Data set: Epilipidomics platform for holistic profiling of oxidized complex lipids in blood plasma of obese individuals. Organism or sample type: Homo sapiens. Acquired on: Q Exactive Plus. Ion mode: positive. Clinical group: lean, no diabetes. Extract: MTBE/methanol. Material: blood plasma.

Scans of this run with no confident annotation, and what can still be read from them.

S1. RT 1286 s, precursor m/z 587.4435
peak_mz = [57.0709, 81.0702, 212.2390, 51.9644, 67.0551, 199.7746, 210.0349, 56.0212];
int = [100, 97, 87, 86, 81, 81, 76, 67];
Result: Tentative composition C33H64O6P+. A better scan would help confirm this.

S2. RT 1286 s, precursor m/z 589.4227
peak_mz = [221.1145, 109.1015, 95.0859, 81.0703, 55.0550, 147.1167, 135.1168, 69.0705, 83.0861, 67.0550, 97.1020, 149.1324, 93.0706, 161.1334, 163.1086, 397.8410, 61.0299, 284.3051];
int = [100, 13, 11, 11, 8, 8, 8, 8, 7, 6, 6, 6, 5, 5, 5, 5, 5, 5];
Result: Tentative composition C32H62O7P+. A better scan would help confirm this. Much of the strong signal is not assigned to this ion.

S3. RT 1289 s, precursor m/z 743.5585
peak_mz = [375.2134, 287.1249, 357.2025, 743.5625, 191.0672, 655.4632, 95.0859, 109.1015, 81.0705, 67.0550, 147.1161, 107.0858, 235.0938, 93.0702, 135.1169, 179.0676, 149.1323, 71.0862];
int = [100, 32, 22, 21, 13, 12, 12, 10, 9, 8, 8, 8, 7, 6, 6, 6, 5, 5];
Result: Tentative composition C47H76NaO5+.

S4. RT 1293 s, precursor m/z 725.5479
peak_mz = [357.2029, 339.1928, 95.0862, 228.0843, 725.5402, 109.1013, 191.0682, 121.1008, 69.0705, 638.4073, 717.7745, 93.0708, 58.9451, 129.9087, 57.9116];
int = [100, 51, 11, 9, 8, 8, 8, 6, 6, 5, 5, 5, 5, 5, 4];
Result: Small ions: 109.1013 C8H13+, 95.0862 C7H11+, 69.0705 C5H9+.

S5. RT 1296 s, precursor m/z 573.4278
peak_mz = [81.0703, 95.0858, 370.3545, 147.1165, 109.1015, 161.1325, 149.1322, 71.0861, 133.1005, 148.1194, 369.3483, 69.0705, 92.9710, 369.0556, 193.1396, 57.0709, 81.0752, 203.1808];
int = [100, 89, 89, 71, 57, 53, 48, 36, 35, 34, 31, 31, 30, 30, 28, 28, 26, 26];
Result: Small ions: 109.1015 C8H13+, 95.0858 C7H11+, 81.0703 C6H9+, 71.0861 C5H11+, 69.0705 C5H9+.

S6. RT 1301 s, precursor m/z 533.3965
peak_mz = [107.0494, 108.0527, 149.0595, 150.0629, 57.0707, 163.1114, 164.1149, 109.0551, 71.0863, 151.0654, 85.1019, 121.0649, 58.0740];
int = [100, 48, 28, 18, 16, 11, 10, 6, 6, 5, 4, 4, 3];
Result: Small ions: 107.0494 C7H7O+, 71.0863 C5H11+.

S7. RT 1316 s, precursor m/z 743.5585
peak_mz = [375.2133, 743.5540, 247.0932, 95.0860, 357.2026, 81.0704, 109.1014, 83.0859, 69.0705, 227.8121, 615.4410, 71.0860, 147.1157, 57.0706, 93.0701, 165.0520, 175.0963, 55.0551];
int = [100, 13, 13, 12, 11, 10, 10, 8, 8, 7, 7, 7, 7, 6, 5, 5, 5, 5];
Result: Small ions: 109.1014 C8H13+, 95.0860 C7H11+, 93.0701 C7H9+, 83.0859 C6H11+, 81.0704 C6H9+, 71.0860 C5H11+, 69.0705 C5H9+.

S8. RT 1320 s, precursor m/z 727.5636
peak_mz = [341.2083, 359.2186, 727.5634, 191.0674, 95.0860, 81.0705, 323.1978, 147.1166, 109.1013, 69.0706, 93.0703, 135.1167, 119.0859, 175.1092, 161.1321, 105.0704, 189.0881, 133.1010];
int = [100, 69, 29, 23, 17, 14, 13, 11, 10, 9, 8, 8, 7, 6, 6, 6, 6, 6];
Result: Small ions: 119.0859 C9H11+, 109.1013 C8H13+, 105.0704 C8H9+, 95.0860 C7H11+, 93.0703 C7H9+, 81.0705 C6H9+, 69.0706 C5H9+.
